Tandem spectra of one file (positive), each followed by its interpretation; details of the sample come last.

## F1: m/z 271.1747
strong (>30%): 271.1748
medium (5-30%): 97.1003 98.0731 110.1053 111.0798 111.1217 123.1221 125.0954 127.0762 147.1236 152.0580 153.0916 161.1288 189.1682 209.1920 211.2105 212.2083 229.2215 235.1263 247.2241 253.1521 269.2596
Low-mass fragments fit 147.1236 C5H15N4O+, 127.0762 C7H11O2+. Observed at 312 s.

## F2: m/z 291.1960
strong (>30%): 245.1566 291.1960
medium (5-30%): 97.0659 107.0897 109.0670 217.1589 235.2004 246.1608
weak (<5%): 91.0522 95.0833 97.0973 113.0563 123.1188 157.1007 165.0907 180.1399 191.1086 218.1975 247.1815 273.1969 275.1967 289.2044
Best ion formula, uncertain: C18H27O3+. This scan alone may not settle the call. Some main peaks are unassigned, so the spectrum may be mixed. Observed at 312 s.

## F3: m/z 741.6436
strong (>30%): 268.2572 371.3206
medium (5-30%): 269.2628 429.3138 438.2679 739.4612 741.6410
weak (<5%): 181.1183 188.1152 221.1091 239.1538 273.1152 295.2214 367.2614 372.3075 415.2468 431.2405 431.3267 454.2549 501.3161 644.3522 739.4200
Best ion formula, uncertain: C42H85N4O6+. This scan alone may not settle the call. Some main peaks are unassigned, so the spectrum may be mixed. Observed at 316 s.

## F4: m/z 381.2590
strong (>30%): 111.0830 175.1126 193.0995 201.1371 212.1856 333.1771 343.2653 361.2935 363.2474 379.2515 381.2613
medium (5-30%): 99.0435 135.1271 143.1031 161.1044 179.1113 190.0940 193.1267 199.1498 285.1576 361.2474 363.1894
Best ion formula, uncertain: C20H38NaO5+. Another ion of the same compound would help confirm this. Some main peaks are unassigned, so the spectrum may be mixed. Observed at 311 s.

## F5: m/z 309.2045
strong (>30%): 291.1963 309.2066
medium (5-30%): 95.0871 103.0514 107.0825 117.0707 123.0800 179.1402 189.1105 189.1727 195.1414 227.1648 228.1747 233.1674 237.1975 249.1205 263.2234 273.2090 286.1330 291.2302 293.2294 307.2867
Best ion formula, uncertain: C18H29O4+. Some main peaks are unassigned, so the spectrum may be mixed. Observed at 311 s.

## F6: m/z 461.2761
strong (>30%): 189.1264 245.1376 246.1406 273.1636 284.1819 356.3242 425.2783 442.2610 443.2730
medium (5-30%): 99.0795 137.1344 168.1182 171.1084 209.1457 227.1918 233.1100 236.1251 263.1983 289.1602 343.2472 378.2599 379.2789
Ion formula C23H41O9+; adduct and structure open. This scan alone may not settle the call. Observed at 311 s.

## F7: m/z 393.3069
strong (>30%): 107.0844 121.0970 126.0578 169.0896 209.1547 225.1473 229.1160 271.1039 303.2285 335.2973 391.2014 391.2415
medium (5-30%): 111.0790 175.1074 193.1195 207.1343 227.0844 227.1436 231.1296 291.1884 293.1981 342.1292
Best ion formula, uncertain: C21H42N2NaO3+. This scan alone may not settle the call. Observed at 315 s.

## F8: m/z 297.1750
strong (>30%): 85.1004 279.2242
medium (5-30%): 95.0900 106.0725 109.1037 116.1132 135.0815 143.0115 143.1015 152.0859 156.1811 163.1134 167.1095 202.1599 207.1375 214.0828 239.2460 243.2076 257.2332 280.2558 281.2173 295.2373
Low-mass fragments fit 135.0815 C9H11O+, 85.1004 C6H13+. Observed at 313 s.

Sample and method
Organism: Homo sapiens
Acquired on: maXis
Preparation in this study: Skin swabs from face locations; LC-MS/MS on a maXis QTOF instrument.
Run details: time: day 1, 8 hours after first use; material: facial skin swab; treatment: Colgate facial cleanser
Dataset: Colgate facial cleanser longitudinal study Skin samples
